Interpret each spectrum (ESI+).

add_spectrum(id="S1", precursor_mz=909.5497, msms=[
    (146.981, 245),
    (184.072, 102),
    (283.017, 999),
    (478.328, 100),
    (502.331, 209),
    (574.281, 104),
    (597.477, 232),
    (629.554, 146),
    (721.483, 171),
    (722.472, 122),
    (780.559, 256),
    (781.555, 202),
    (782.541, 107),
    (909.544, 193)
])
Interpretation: Ion formula probably C47H83NaO13P+. This ion alone may not settle the call. Elutes at 6.5 min.

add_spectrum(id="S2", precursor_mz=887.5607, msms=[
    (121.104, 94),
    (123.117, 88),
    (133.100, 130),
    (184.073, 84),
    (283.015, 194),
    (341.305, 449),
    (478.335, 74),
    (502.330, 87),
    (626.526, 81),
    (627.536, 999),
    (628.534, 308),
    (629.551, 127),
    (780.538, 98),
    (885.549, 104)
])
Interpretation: Probably PI 38:4, C47H83O13P, as [M+H]+. Confidence 0.76. Elutes at 6.4 min.

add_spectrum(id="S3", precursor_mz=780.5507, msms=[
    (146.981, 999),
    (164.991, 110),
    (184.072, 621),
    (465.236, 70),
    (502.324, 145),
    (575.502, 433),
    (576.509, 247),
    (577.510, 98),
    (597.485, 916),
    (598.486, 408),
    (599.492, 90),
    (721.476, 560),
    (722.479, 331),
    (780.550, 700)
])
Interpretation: C42H80NNaO8P+; most likely C42H80NO8P as [M+Na]+. No structure assigned. Class: Glycerophospholipids. Confidence 0.73. Elutes at 6.3 min.

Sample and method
Mass spectrometer: impact
Run details: run type: blank; method: C18 RP-UHPLC, Bruker Maxis Impact, positive ESI
Data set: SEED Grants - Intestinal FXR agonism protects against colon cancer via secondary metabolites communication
